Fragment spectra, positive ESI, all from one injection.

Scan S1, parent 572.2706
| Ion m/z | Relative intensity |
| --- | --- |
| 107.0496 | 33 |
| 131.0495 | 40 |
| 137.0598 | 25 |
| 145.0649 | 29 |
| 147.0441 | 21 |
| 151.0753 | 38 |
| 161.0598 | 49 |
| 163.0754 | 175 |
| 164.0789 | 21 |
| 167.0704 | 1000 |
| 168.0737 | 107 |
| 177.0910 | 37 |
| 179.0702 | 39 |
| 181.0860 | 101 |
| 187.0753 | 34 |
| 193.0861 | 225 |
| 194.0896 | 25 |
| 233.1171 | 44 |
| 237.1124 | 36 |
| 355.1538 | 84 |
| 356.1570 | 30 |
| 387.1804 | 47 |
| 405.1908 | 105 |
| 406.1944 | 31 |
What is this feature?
[M+NH4]+ of C27H38O12; a weak lead is Ssioriside, COc1cc(CC(CO)C(COC2OCC(O)C(O)C2O)Cc2cc(OC)c(O)c(OC)c2)cc(OC)c1O or something close to it. Class: Lignan glycosides. Confidence 0.69. RT = 174 s.
Structure candidates for C27H38O12 [M+NH4]+, most likely first: Ssioriside, COc1cc(CC(CO)C(COC2OCC(O)C(O)C2O)Cc2cc(OC)c(O)c(OC)c2)cc(OC)c1O, p=69%; something else, p=31%
Assigned peaks: 233.1171 C14H17O3+; 193.0861 C11H13O3+; 181.0860 C10H13O3+; 167.0704 C9H11O3+; 163.0754 C10H11O2+; 161.0598 C10H9O2+

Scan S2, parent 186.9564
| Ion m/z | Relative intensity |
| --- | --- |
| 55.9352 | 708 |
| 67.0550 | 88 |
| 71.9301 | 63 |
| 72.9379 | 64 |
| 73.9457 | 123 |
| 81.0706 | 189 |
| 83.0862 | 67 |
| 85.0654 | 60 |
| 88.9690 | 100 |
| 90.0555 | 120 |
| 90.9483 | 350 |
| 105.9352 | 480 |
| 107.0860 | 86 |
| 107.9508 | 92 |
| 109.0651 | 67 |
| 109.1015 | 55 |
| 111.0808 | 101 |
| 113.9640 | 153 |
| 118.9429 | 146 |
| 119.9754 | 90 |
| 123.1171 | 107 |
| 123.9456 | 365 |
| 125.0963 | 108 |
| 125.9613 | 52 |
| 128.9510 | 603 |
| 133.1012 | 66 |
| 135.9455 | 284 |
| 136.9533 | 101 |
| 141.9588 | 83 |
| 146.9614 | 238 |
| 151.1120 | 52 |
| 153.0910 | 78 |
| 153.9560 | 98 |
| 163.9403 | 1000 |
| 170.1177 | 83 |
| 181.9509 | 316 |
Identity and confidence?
Likely inorganic or metal-containing ion. Confidence 0.80. RT = 175 s

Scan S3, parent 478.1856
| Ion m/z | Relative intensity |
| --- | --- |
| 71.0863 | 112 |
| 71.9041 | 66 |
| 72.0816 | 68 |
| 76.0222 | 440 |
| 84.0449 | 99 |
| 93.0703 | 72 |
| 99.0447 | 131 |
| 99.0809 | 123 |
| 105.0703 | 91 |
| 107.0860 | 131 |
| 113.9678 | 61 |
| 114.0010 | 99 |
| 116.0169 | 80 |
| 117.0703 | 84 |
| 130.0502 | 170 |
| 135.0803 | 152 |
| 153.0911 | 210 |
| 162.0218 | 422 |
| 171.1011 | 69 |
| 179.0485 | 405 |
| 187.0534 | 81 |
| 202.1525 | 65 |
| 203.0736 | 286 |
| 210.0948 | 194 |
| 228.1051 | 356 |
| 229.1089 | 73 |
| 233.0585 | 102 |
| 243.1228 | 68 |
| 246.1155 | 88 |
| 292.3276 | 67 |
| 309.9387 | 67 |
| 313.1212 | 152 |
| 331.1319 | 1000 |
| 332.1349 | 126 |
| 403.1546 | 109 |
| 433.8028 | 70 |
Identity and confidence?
Likely formula C19H31N3O9S ([M+H]+, ion C19H32N3O9S+). Class: Carboxylic acids and derivatives. Confidence 0.96. RT = 176 s.
Structure candidates for C19H31N3O9S [M+H]+, most likely first: CCCCCC(=O)C(CC(=O)O)SCC(NC(=O)CCC(N)C(=O)O)C(=O)NCC(=O)O (in silico), p=5%; NC(CCC(=O)NC(CSC1CC(=O)OC1CCCCCO)C(=O)NCC(=O)O)C(=O)O (in silico), p=4%; CCCCCC(=O)CC(SCC(NC(=O)CCC(N)C(=O)O)C(=O)NCC(=O)O)C(=O)O (in silico), p=3%; something else, p=88%
Assigned peaks: 403.1546 C17H27N2O7S+ loss of C2H5NO2; 243.1228 C12H19O5+; 228.1051 C11H18NO2S+; 210.0948 C11H16NOS+; 187.0534 C7H11N2O2S+; 179.0485 C5H11N2O3S+; 153.0911 C9H13O2+; 135.0803 C9H11O+; 130.0502 C5H8NO3+; 117.0703 C9H9+; 116.0169 C4H6NOS+; 114.0010 C4H4NOS+; 107.0860 C8H11+; 105.0703 C8H9+; 99.0809 C6H11O+; 99.0447 C5H7O2+; 93.0703 C7H9+; 84.0449 C4H6NO+; 76.0222 C2H6NS+; 72.0816 C4H10N+; 71.0863 C5H11+

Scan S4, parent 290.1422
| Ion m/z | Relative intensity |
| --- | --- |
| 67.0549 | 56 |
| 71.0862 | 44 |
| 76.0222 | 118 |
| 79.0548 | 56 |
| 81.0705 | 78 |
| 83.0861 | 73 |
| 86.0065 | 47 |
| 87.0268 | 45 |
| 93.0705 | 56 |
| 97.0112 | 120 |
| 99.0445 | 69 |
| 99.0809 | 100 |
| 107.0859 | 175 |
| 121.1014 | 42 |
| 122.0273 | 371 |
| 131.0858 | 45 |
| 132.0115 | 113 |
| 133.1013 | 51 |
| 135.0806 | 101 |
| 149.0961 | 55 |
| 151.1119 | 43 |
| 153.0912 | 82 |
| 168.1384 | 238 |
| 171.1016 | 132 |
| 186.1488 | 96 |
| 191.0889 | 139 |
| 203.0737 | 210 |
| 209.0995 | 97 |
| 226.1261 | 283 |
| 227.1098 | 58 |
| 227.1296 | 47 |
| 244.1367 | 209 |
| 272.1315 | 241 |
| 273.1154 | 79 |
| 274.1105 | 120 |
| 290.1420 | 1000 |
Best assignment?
Likely formula C13H23NO4S ([M+H]+, ion C13H24NO4S+). Class: Carboxylic acids and derivatives. Confidence 0.82. RT = 177 s.
Structure candidates for C13H23NO4S [M+H]+, most likely first: O=C(O)CCCCCCCCC1NC(C(=O)O)CS1 (in silico), p=15%; CC(=O)CCCCCCCC(=O)NC(CS)C(=O)O (in silico), p=3%; O=C(O)CCCCCCC=CCNC(CS)C(=O)O (in silico), p=3%; something else, p=79%
Assigned peaks: 290.1420 C13H24NO4S+ (precursor); 272.1315 C13H22NO3S+ loss of H2O; 244.1367 C12H22NO2S+ loss of CH2O2; 227.1098 C12H19O2S+ loss of CH5NO2; 226.1261 C12H20NOS+ loss of CH2O2 + H2O; 209.0995 C12H17OS+ loss of CH7NO3; 203.0737 C9H15O3S+ loss of C4H9NO; 191.0889 C12H15S+ loss of CH9NO4; 186.1488 C10H20NO2+; 171.1016 C9H15O3+; 168.1384 C10H18NO+; 153.0912 C9H13O2+; 151.1119 C10H15O+; 149.0961 C10H13O+; 135.0806 C9H11O+; 133.1013 C10H13+; 132.0115 C4H6NO2S+; 131.0858 C10H11+; 122.0273 C3H8NO2S+; 121.1014 C9H13+; 107.0859 C8H11+; 99.0809 C6H11O+; 99.0445 C5H7O2+; 97.0112 C5H5S+; 93.0705 C7H9+; 87.0268 C4H7S+; 86.0065 C3H4NS+; 83.0861 C6H11+; 81.0705 C6H9+; 79.0548 C6H7+; 76.0222 C2H6NS+; 71.0862 C5H11+; 67.0549 C5H7+

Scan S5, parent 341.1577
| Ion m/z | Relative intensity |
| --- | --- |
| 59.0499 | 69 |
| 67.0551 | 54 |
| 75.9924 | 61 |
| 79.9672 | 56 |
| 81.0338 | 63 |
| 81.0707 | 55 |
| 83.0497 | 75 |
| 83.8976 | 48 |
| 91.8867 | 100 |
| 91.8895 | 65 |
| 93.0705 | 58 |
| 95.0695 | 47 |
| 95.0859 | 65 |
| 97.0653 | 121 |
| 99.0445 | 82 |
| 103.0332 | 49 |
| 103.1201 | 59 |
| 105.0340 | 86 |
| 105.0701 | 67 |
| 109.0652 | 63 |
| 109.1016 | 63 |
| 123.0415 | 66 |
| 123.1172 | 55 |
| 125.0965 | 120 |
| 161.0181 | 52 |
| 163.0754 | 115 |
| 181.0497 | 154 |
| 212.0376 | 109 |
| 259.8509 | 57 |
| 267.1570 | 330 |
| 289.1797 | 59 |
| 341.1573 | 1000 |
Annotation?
Likely formula C15H26O7 ([M+Na]+, ion C15H26NaO7+). This ion alone may not settle the call. Confidence 0.88. RT = 178 s.
Assigned peaks: 341.1573 C15H26NaO7+ (precursor); 267.1570 C13H24NaO4+ loss of C2H2O3; 181.0497 C9H9O4+; 163.0754 C10H11O2+; 125.0965 C8H13O+; 123.1172 C9H15+; 123.0415 C5H8NaO2+; 109.1016 C8H13+; 109.0652 C7H9O+; 105.0701 C8H9+; 105.0340 C7H5O+; 99.0445 C5H7O2+; 97.0653 C6H9O+; 95.0859 C7H11+; 93.0705 C7H9+; 83.0497 C5H7O+; 81.0707 C6H9+; 81.0338 C5H5O+; 67.0551 C5H7+; 59.0499 C3H7O+

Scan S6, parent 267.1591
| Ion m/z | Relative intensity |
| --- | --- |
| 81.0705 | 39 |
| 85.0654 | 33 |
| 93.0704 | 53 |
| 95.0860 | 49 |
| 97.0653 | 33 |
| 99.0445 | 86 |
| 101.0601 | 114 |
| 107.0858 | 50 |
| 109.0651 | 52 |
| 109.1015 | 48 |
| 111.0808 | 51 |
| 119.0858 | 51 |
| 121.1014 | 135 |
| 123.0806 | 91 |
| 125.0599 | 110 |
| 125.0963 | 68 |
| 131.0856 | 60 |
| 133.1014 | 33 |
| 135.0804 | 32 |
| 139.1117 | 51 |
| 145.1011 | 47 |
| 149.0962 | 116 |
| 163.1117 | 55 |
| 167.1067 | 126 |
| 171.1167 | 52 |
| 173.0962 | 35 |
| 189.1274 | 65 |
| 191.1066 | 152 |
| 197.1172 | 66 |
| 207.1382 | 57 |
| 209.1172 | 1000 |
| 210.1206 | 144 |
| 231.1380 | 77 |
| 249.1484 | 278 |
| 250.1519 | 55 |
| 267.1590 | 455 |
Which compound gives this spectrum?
Likely formula C15H22O4 ([M+H]+, ion C15H23O4+). Confidence 0.82. RT = 180 s.
Assigned peaks: 267.1590 C15H23O4+ (precursor); 249.1484 C15H21O3+ loss of H2O; 231.1380 C15H19O2+ loss of 2 H2O; 209.1172 C12H17O3+ loss of C3H6O; 207.1382 C13H19O2+ loss of C2H4O2; 197.1172 C11H17O3+ loss of C4H6O; 191.1066 C12H15O2+ loss of C3H8O2; 189.1274 C13H17O+ loss of C2H6O3; 171.1167 C13H15+ loss of C2H8O4; 167.1067 C10H15O2+; 163.1117 C11H15O+; 149.0962 C10H13O+; 145.1011 C11H13+; 139.1117 C9H15O+; 131.0856 C10H11+; 125.0963 C8H13O+; 125.0599 C7H9O2+; 123.0806 C8H11O+; 121.1014 C9H13+; 119.0858 C9H11+; 111.0808 C7H11O+; 109.1015 C8H13+; 109.0651 C7H9O+; 107.0858 C8H11+; 101.0601 C5H9O2+; 99.0445 C5H7O2+; 95.0860 C7H11+; 93.0704 C7H9+

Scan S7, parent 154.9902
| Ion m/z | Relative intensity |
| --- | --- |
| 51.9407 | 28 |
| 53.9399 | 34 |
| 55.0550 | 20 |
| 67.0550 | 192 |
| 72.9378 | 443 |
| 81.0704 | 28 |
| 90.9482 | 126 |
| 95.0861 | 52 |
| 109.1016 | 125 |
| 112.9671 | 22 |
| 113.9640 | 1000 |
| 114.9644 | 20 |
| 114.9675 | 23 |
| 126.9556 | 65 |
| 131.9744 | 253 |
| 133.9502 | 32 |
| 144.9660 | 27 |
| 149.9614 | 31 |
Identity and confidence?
Likely iron adduct ion: FeC4H7N2O+. Confidence 0.94. RT = 180 s

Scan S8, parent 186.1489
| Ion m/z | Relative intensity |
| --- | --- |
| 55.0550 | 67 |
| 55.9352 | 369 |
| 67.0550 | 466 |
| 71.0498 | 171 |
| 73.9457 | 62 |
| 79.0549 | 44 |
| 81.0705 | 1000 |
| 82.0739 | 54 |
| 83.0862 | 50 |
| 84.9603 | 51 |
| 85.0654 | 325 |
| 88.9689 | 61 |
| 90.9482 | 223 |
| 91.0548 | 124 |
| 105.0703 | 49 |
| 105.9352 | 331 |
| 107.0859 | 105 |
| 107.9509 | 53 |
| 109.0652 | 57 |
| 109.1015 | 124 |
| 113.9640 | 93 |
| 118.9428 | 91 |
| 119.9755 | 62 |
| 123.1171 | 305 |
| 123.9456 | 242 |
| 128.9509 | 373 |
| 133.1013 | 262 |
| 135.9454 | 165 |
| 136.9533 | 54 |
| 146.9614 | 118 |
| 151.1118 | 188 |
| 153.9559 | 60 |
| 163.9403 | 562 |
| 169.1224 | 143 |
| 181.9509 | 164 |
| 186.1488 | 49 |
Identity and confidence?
Likely formula C10H16O2 ([M+NH4]+, ion C10H20NO2+). Confidence 0.78. RT = 181 s.
Assigned peaks: 186.1488 C10H20NO2+ (precursor); 169.1224 C10H17O2+ loss of NH3; 151.1118 C10H15O+ loss of H2O + NH3; 133.1013 C10H13+ loss of 2 H2O + NH3; 123.1171 C9H15+ loss of CH5NO2; 109.1015 C8H13+ loss of C2H7NO2; 109.0652 C7H9O+ loss of C3H11NO; 107.0859 C8H11+ loss of C2H9NO2; 105.0703 C8H9+ loss of C2H11NO2; 91.0548 C7H7+ loss of C3H13NO2; 85.0654 C5H9O+; 83.0862 C6H11+; 81.0705 C6H9+; 79.0549 C6H7+; 71.0498 C4H7O+; 67.0550 C5H7+; 55.0550 C4H7+

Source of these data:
Sample origin: Homo sapiens
Mass spectrometer: Q Exactive
Study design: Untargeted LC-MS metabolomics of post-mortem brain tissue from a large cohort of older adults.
This injection: material: brain tissue
Data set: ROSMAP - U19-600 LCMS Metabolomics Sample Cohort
